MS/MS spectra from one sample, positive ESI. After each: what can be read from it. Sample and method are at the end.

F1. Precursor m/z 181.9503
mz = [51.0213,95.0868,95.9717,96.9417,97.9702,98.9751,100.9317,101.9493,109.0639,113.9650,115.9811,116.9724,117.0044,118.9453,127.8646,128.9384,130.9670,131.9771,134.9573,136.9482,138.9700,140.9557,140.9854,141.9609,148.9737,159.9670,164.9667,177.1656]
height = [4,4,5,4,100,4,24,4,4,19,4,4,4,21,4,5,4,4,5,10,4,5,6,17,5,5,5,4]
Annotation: Likely inorganic or metal-containing ion. Retention time: 12.2 min.

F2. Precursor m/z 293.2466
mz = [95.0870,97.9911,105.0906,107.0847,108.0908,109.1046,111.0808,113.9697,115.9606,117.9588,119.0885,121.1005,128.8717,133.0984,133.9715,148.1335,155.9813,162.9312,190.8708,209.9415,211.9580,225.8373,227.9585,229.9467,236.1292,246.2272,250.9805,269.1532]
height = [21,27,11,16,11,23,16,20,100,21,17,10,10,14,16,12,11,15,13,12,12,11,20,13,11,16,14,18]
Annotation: Fragments with one fitting formula: 148.1335 C7H18NO2+, 105.0906 C5H13O2+, 95.0870 C7H11+. Retention time: 8.4 min.

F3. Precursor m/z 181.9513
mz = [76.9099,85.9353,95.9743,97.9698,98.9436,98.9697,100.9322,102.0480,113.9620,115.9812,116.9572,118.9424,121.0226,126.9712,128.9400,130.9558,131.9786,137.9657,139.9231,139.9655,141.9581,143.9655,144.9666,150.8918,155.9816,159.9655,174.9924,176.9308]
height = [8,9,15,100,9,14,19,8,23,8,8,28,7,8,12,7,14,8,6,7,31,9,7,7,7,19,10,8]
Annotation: Likely inorganic or metal-containing ion. Retention time: 12.3 min.

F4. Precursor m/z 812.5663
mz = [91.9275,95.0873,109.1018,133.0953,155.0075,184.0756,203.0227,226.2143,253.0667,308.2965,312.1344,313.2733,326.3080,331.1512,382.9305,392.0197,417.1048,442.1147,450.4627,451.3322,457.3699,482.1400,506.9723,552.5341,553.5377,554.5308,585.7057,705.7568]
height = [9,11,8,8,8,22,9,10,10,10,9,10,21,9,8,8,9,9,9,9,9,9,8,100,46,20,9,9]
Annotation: Fragments with one fitting formula: 133.0953 C5H13N2O2+, 109.1018 C8H13+, 95.0873 C7H11+. Retention time: 14.5 min.

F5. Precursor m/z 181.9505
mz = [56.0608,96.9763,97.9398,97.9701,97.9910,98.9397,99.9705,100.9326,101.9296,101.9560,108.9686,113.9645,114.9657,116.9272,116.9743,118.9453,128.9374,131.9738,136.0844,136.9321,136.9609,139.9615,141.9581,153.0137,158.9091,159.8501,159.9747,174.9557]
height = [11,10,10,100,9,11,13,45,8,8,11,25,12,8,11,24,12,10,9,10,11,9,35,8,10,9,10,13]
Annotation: Likely inorganic or metal-containing ion. This scan alone may not settle the call. Retention time: 12.3 min.

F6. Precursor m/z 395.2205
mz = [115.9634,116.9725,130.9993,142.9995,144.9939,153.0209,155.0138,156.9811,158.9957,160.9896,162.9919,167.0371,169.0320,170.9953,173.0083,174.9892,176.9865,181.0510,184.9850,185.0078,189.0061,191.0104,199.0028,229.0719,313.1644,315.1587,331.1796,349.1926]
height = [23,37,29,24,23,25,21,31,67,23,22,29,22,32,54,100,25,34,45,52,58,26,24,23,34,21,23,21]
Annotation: Likely metal adduct ion. This scan alone may not settle the call. Retention time: 11.1 min.

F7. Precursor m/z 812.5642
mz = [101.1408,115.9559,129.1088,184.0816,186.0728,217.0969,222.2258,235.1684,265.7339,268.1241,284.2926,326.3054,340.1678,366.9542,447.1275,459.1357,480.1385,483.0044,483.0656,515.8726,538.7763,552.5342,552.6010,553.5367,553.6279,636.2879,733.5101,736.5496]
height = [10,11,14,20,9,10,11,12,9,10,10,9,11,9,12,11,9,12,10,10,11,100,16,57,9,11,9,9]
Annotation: Ion formula probably C41H83NO12P+. Retention time: 14.3 min.
Peak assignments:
184.0816 C5H14NO6+
217.0969 C10H18O3P+
235.1684 C15H23O2+
284.2926 C18H38NO+
326.3054 C20H40NO2+
552.5342 C35H70NO3+
553.5367 C39H69O+

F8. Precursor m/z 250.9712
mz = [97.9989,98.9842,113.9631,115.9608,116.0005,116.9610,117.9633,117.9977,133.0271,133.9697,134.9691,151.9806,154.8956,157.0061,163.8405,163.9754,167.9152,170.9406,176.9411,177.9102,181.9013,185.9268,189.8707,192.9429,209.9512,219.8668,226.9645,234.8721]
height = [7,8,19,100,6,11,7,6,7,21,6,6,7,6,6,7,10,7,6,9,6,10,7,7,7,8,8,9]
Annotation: Tentative formulas, best first: C7H8ClN2O2S2+ (53% of fragment height). Retention time: 12.3 min.

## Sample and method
Source: Homo sapiens
MS platform: maXis
Study design: MS/MS data were collected from human stool samples in a time course study.
Material: stool
Method: maXis instrument, MS/MS
Data set: Human Stool Study from Human Stool
Tags: Human, Time Course, Stool
